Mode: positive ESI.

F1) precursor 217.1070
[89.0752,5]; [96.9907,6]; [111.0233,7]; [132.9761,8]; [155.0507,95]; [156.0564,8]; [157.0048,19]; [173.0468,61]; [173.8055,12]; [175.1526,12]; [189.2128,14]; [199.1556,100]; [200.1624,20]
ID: Ion formula C10H17O5+; adduct and structure open. A better scan would help confirm this. Much of the strong signal is not assigned to this ion. RT 1.6 min.

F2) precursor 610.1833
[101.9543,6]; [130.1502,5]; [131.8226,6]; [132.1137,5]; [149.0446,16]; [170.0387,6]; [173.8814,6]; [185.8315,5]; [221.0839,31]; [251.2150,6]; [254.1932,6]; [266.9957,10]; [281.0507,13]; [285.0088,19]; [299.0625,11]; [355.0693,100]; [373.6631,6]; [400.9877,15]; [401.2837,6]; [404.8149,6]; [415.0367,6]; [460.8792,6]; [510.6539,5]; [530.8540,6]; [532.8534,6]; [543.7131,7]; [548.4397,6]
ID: Low-mass fragments fit 149.0446 C5H9O5+, 132.1137 C5H14N3O+. RT 1.7 min.

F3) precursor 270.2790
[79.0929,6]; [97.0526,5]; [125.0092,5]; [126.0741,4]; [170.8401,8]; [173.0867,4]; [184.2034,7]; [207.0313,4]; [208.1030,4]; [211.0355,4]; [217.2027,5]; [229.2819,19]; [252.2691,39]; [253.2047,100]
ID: Ion formula probably C17H36NO+. RT 1.7 min.

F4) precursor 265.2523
[81.1007,8]; [95.0847,7] C7H11+; [111.0552,8]; [121.0601,14]; [135.1290,9]; [137.1096,5]; [143.0995,8]; [151.1117,18] C10H15O+; [165.1284,7]; [177.1523,5]; [206.0872,50]; [207.0405,4]; [223.1043,11]; [247.2422,100] C18H31+ (loss of H2O); [248.1212,15]
ID: Ion formula probably C18H33O+. RT 1.7 min.

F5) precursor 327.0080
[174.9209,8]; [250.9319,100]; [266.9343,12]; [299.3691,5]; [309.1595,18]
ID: Ion formula C9H19Cl3O4P+; adduct and structure open. A better scan would help confirm this. Much of the strong signal is not assigned to this ion. RT 1.8 min.

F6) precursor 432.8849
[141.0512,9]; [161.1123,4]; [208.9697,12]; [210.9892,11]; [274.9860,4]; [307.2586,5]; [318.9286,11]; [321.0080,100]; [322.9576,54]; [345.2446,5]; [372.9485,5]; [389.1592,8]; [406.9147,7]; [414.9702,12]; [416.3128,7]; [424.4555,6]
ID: Reads as inorganic or metal-containing ion. A better scan would help confirm this. RT 1.9 min.

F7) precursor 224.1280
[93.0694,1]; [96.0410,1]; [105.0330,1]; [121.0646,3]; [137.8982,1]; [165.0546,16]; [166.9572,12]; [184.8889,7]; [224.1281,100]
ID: Ion formula probably C12H18NO3+. A better scan would help confirm this. RT 1.9 min.

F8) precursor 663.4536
[166.8949,6]; [177.0973,6]; [187.9429,6]; [327.2652,6]; [361.6654,6]; [371.8947,7]; [381.1604,7] C23H26O3P+; [439.2024,14] C26H32O4P+; [495.2656,100] C30H40O4P+; [506.5860,6]; [551.3300,82] C34H48O4P+; [607.3950,20]
ID: [M+H]+ of C42H63O4P; probably Tris(2,4-di-tert-butylphenyl)phosphate, CC(C)(C)c1ccc(OP(=O)(Oc2ccc(C(C)(C)C)cc2C(C)(C)C)Oc2ccc(C(C)(C)C)cc2C(C)(C)C)c(C(C)(C)C)c1 or a near isomer. Likely class: Organic phosphoric acids and derivatives. RT 1.9 min.
Candidates for C42H63O4P [M+H]+, with the chance of each: Tris(2,4-di-tert-butylphenyl)phosphate, CC(C)(C)c1ccc(OP(=O)(Oc2ccc(C(C)(C)C)cc2C(C)(C)C)Oc2ccc(C(C)(C)C)cc2C(C)(C)C)c(C(C)(C)C)c1 39%; tris(3,5-ditert-butylphenyl) phosphate, CC(C)(C)c1cc(OP(=O)(Oc2cc(C(C)(C)C)cc(C(C)(C)C)c2)Oc2cc(C(C)(C)C)cc(C(C)(C)C)c2)cc(C(C)(C)C)c1 4%; other 57%

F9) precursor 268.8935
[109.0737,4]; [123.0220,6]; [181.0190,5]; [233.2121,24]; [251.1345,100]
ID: Reads as inorganic or metal-containing ion. A better scan would help confirm this. RT 2.0 min.

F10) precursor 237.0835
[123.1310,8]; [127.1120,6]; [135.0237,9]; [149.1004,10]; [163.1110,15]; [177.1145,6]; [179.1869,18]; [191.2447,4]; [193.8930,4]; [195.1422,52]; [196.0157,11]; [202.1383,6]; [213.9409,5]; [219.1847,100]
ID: Likely calcium adduct ion: CaC8H21O3S+. A better scan would help confirm this. RT 2.0 min.

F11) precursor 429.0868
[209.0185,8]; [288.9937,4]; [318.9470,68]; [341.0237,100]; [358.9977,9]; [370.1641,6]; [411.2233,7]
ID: Reads as siloxane background ion. A better scan would help confirm this. RT 2.0 min.

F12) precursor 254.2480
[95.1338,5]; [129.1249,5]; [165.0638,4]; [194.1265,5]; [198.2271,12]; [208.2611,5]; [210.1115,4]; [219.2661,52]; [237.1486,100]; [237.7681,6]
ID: Ion formula C16H32NO+; adduct and structure open. A better scan would help confirm this. Much of the strong signal is not assigned to this ion. RT 2.0 min.

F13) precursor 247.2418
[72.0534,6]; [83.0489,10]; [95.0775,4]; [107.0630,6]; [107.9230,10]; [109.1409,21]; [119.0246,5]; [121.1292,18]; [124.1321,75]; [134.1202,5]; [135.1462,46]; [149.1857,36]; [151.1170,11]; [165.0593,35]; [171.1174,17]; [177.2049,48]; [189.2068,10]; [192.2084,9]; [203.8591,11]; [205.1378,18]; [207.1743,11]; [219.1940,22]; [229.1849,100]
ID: Ion formula C18H31+; adduct and structure open. Possibly formed in the source. Much of the strong signal is not assigned to this ion. RT 2.1 min.

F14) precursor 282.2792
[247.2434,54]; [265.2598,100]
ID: Ion formula probably C18H36NO+. Much of the strong signal is not assigned to this ion. RT 2.1 min.

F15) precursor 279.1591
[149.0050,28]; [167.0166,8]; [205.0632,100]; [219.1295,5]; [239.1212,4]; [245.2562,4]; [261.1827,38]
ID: Ion formula probably C16H23O4+. A better scan would help confirm this. Much of the strong signal is not assigned to this ion. RT 2.2 min.

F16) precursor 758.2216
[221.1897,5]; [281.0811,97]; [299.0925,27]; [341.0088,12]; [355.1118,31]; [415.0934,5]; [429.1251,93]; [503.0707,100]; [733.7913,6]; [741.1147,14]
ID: Reads as siloxane background ion. A better scan would help confirm this. RT 2.3 min.

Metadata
Sample origin: Homo sapiens
Acquired on: LTQ Orbitrap Velos
Material: Calu-3 2B4 cells
Treatment: MERS-CoV delta4b mutant infection
Method: lipidomics, positive mode
Time: 0 hours
Study: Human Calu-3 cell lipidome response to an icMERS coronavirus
